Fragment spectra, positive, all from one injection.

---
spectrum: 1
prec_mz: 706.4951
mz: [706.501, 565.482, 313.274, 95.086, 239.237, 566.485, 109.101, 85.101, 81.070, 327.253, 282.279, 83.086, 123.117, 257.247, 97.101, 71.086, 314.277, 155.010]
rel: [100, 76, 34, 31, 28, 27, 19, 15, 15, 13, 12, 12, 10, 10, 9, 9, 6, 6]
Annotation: Tentatively CCCCCCCCCCCCCCCC(=O)NCCOP(=O)(O)OCC(COC(=O)CCCCC)OC(=O)CCCCCCCCC or a related isomer (C37H72NO9P, [M+H]+). Class: Glycerophospholipids. Elutes at 1152 s.
Peak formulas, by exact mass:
  71.086 = C5H11+
  81.070 = C6H9+
  83.086 = C6H11+
  85.101 = C6H13+
  95.086 = C7H11+
  97.101 = C7H13+
  109.101 = C8H13+
  123.117 = C9H15+
  155.010 = C3H8O5P+
  239.237 = C16H31O+
  257.247 = C16H33O2+
  282.279 = C18H36NO+
  313.274 = C19H37O3+
  327.253 = C19H35O4+
  565.482 = C35H65O5+
  706.501 = C37H73NO9P+ (precursor)

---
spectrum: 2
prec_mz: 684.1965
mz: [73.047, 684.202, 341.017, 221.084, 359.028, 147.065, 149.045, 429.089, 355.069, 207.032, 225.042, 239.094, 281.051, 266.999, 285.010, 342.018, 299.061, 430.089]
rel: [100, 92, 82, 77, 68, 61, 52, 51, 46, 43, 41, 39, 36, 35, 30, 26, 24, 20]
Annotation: Fragments with one fitting formula: 149.045 C5H9O5+, 147.065 C6H11O4+. Elutes at 1160 s.

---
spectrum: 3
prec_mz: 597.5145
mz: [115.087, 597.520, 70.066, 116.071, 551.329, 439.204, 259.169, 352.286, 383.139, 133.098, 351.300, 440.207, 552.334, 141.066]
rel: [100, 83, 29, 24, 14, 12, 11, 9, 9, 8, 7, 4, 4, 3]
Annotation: Tentatively 5-amino-2-(9-undecanoyloxynonadecanoylamino)pentanoic acid, CCCCCCCCCCC(=O)OC(CCCCCCCCCC)CCCCCCCC(=O)NC(CCCN)C(=O)O or a related isomer (C35H68N2O5, [M+H]+). Class: Carboxylic acids and derivatives. Elutes at 1154 s.
Peak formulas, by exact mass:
  70.066 = C4H8N+
  115.087 = C5H11N2O+
  116.071 = C5H10NO2+
  259.169 = C17H23O2+
  351.300 = C21H39N2O2+
  597.520 = C35H69N2O5+ (precursor)

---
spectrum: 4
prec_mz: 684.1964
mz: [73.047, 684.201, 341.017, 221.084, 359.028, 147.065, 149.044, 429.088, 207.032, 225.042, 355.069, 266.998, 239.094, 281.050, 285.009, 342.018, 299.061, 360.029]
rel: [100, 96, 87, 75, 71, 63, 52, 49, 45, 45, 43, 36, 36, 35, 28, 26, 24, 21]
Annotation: Fragments with one fitting formula: 149.044 C5H9O5+, 147.065 C6H11O4+. Elutes at 1162 s.

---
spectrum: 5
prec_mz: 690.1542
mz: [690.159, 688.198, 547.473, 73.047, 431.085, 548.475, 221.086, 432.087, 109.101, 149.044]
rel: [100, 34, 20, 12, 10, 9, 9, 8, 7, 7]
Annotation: Fragments with one fitting formula: 149.044 C5H9O5+, 109.101 C8H13+. Elutes at 1157 s.

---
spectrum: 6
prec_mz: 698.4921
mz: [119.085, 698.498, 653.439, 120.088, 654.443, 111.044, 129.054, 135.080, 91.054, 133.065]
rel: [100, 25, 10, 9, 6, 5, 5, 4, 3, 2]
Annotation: C42H68NO7+; most likely C42H64O7 as [M+NH4]+. No structure assigned. A better scan would help confirm this. Elutes at 1162 s.
Peak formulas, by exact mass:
  111.044 = C6H7O2+
  119.085 = C9H11+
  129.054 = C6H9O3+
  135.080 = C9H11O+
  698.498 = C42H68NO7+ (precursor)
Candidates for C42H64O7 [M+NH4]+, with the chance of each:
  38% CCCCCCCCCCCCCCCCCC(=O)OCC(O)C1OC(c2ccc(C)c(C)c2)OC2COC(c3ccc(C)c(C)c3)OC21
  62% something else

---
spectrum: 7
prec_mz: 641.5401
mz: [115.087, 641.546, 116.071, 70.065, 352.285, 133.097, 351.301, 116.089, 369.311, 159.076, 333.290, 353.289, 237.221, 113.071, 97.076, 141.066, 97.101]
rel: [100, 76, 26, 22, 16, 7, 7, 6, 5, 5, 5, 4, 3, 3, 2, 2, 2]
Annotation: C37H73N2O6+; most likely C37H72N2O6 as [M+H]+. No structure assigned. Class: Carboxylic acids and derivatives. Elutes at 1154 s.
Peak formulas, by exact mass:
  70.065 = C4H8N+
  115.087 = C5H11N2O+
  116.071 = C5H10NO2+
  133.097 = C5H13N2O2+
  159.076 = C6H11N2O3+
  333.290 = C21H37N2O+
  351.301 = C21H39N2O2+
  352.285 = C21H38NO3+
  369.311 = C21H41N2O3+
  641.546 = C37H73N2O6+ (precursor)

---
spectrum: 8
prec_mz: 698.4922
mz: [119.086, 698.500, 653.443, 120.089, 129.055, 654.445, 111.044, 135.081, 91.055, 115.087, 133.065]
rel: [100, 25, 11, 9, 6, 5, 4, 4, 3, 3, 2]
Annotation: Fragments with one fitting formula: 129.055 C6H9O3+, 119.086 C9H11+. Elutes at 1159 s.

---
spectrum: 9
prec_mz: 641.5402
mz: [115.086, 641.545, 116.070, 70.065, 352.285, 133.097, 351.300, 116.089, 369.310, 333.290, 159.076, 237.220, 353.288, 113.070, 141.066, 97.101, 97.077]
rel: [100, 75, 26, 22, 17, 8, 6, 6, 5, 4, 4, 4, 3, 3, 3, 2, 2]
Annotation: C37H73N2O6+; most likely C37H72N2O6 as [M+H]+. No structure assigned. Class: Carboxylic acids and derivatives. Elutes at 1155 s.
Peak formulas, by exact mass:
  70.065 = C4H8N+
  115.086 = C5H11N2O+
  116.070 = C5H10NO2+
  133.097 = C5H13N2O2+
  333.290 = C21H37N2O+
  351.300 = C21H39N2O2+
  352.285 = C21H38NO3+
  641.545 = C37H73N2O6+ (precursor)

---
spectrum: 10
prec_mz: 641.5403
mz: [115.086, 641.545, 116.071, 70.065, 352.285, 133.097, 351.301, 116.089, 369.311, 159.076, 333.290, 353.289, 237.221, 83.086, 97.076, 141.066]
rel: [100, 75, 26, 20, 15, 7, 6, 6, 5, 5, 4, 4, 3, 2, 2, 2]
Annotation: C37H73N2O6+; most likely C37H72N2O6 as [M+H]+. No structure assigned. Class: Carboxylic acids and derivatives. Elutes at 1152 s.
Peak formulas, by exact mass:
  70.065 = C4H8N+
  115.086 = C5H11N2O+
  116.071 = C5H10NO2+
  133.097 = C5H13N2O2+
  159.076 = C6H11N2O3+
  333.290 = C21H37N2O+
  351.301 = C21H39N2O2+
  352.285 = C21H38NO3+
  369.311 = C21H41N2O3+
  641.545 = C37H73N2O6+ (precursor)

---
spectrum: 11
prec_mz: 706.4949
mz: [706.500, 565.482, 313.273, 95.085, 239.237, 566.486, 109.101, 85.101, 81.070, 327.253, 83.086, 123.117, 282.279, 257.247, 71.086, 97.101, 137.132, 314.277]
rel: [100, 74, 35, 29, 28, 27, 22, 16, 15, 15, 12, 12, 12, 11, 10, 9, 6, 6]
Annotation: Tentatively CCCCCCCCCCCCCCCC(=O)NCCOP(=O)(O)OCC(COC(=O)CCCCC)OC(=O)CCCCCCCCC or a related isomer (C37H72NO9P, [M+H]+). Class: Glycerophospholipids. Elutes at 1155 s.
Peak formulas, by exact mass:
  71.086 = C5H11+
  81.070 = C6H9+
  83.086 = C6H11+
  85.101 = C6H13+
  95.085 = C7H11+
  97.101 = C7H13+
  109.101 = C8H13+
  123.117 = C9H15+
  137.132 = C10H17+
  239.237 = C16H31O+
  257.247 = C16H33O2+
  282.279 = C18H36NO+
  313.273 = C19H37O3+
  327.253 = C19H35O4+
  565.482 = C35H65O5+
  706.500 = C37H73NO9P+ (precursor)

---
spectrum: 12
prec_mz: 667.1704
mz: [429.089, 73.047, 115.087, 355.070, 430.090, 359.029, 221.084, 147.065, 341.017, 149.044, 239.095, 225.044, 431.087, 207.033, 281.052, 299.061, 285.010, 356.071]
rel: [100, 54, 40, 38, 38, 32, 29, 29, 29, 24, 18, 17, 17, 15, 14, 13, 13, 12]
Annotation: Fragments with one fitting formula: 149.044 C5H9O5+, 147.065 C6H11O4+, 115.087 C5H11N2O+. Elutes at 1152 s.

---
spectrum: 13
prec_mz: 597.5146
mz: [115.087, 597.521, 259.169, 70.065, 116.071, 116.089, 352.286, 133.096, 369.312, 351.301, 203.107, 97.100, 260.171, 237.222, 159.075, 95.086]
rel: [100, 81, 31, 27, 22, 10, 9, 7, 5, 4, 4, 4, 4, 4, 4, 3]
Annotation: Tentatively 5-amino-2-(9-undecanoyloxynonadecanoylamino)pentanoic acid, CCCCCCCCCCC(=O)OC(CCCCCCCCCC)CCCCCCCC(=O)NC(CCCN)C(=O)O or a related isomer (C35H68N2O5, [M+H]+). Class: Carboxylic acids and derivatives. Elutes at 1152 s.
Peak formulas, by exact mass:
  70.065 = C4H8N+
  97.100 = C7H13+
  115.087 = C5H11N2O+
  116.071 = C5H10NO2+
  133.096 = C5H13N2O2+
  203.107 = C13H15O2+
  259.169 = C17H23O2+
  351.301 = C21H39N2O2+
  369.312 = C21H41N2O3+
  597.521 = C35H69N2O5+ (precursor)

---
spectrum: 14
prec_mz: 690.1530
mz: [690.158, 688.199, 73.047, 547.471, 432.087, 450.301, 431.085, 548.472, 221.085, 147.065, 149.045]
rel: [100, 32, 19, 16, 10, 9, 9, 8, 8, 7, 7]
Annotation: Fragments with one fitting formula: 149.045 C5H9O5+, 147.065 C6H11O4+. Elutes at 1159 s.

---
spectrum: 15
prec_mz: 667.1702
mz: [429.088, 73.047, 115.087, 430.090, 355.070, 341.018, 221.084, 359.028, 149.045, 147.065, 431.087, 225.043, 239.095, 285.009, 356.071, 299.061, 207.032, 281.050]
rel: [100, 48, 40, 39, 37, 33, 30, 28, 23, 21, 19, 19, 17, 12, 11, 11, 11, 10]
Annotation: Fragments with one fitting formula: 147.065 C6H11O4+, 115.087 C5H11N2O+. Elutes at 1154 s.

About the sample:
Source: Burkholderia
Mass spectrometer: impact
Extract: ethyl acetate
Medium: LB
Time: 48 h
Study: Burkholderia trimethoprim LB
Tags: Burkholderia, Trimethoprim
Repository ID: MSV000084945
